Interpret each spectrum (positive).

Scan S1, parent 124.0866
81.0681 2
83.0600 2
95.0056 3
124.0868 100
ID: Composition C6H10N3+; not identified further. A better scan would help confirm this. Eluted at 585 s.

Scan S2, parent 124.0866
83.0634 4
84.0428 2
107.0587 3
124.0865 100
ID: Tentative composition C6H10N3+. A better scan would help confirm this. Eluted at 586 s.

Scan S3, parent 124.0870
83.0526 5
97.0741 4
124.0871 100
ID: Tentative composition C6H10N3+. A better scan would help confirm this. Eluted at 587 s.

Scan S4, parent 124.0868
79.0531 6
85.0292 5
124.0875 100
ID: Tentative composition C6H10N3+. Eluted at 590 s.

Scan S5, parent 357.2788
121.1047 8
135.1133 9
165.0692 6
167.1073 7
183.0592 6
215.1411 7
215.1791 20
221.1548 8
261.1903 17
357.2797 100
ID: Tentative composition C24H37O2+. Eluted at 592 s.

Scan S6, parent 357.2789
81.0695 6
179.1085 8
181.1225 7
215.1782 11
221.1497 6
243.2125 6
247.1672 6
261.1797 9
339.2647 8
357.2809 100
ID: Low-mass fragments fit 81.0695 C6H9+. Formula: undetermined. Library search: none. Eluted at 593 s.

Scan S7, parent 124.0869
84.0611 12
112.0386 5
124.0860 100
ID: Composition C6H10N3+; not identified further. A better scan would help confirm this. Eluted at 593 s.

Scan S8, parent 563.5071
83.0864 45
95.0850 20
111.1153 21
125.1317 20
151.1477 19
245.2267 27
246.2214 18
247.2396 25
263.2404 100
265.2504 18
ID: Low-mass fragments fit 151.1477 C11H19+, 125.1317 C9H17+, 95.0850 C7H11+. Formula: undetermined. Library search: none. Eluted at 594 s.

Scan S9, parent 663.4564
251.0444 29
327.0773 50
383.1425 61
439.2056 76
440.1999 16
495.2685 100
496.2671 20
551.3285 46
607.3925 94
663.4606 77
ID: Neutral losses: C4H8 to 607.3925. Formula candidates: C37H63N2O8+ 0.10. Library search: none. Eluted at 595 s.

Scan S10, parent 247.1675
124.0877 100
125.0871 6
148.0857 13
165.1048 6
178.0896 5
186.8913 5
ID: Tentative composition C12H19N6+. A better scan would help confirm this. Eluted at 600 s.

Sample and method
Organism or sample type: Homo sapiens
Mass spectrometer: maXis
Method: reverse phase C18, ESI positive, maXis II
Extract: methanol-water (1:1)
Clinical group: healthy
Material: feces
Data set: twin study
MassIVE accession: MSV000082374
